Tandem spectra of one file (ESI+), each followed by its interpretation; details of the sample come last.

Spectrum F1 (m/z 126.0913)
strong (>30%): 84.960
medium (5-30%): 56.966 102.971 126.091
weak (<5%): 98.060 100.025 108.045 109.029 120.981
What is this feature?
Ion formula C7H12NO+; adduct and structure open. May be an in-source fragment. Much of the strong signal is not assigned to this ion. RT 0.8 min.

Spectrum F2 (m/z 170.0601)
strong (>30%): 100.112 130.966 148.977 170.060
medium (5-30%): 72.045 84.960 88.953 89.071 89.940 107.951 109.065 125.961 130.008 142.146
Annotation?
Fragments with one fitting formula: 89.071 C3H9N2O+. No confident formula. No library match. RT 1.1 min.

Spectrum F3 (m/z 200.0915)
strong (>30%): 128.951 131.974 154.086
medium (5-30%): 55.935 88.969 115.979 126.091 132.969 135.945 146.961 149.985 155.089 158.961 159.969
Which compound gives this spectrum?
Mass differences fit CH2O2 to 154.086, C2H2O3 to 126.091. Tentative composition C9H14NO4+. Another ion of the same compound would help confirm this. Much of the strong signal is not assigned to this ion. RT 1.4 min.

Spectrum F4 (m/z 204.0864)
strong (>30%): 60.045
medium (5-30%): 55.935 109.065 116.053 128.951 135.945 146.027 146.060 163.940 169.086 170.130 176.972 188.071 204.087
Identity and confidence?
Tentative composition C8H14NO5+. This spectrum alone may not be enough to confirm it. RT 1.7 min.

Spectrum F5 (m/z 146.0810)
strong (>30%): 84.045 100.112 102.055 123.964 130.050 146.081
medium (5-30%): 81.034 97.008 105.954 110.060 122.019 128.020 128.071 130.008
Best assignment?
Mass differences fit H2O to 128.071, 2 H2O to 110.060. Fragment formulas: 130.050 C5H8NO3+, 84.045 C4H6NO+. C6H12NO3+; most likely C6H11NO3 as [M+H]+. No structure assigned. RT 1.7 min.

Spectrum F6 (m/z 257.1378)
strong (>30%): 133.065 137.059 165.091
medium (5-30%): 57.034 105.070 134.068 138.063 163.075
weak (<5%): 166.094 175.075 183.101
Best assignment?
Fragment formulas: 165.091 C10H13O2+, 137.059 C8H9O2+, 133.065 C9H9O+, 105.070 C8H9+. [M+H]+ of C13H20O5; best candidate, uncertain: 2-[4-(3-Hydroxypropyl)-2-methoxyphenoxy]-1,3-propanediol, COc1cc(CCCO)ccc1OC(CO)CO. RT 2.2 min.
Ranked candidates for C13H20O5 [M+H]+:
  2-[4-(3-Hydroxypropyl)-2-methoxyphenoxy]-1,3-propanediol, COc1cc(CCCO)ccc1OC(CO)CO: 64%
  other: 36%

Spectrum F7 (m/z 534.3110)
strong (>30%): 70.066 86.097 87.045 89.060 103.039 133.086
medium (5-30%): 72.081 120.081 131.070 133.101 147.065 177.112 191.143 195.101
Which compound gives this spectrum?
Tentative composition C22H48NO13+. RT 2.7 min.

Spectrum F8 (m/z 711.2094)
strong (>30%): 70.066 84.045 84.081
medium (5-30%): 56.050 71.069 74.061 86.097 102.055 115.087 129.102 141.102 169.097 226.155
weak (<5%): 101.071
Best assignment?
Fragments with one fitting formula: 129.102 C6H13N2O+, 84.081 C5H10N+, 84.045 C4H6NO+. No confident formula. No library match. RT 2.7 min.

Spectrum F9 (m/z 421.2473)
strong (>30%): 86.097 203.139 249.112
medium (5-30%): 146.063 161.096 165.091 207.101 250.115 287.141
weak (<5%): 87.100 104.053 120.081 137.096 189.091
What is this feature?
Fragments with one fitting formula: 161.096 C11H13O+, 86.097 C5H12N+. No confident formula. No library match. RT 2.8 min.

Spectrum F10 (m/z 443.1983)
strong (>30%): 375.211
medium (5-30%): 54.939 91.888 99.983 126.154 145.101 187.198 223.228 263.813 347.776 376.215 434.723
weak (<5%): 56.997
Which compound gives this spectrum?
Fragments with one fitting formula: 145.101 C11H13+. Ranked ion formulas (unconfirmed): C24H31N2O4S+ (39% of fragment height). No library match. RT 3.9 min.

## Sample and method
Species: Homo sapiens
Acquired on: Q Exactive
Study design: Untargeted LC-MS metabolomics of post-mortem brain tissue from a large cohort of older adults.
Run details: material: brain tissue
Data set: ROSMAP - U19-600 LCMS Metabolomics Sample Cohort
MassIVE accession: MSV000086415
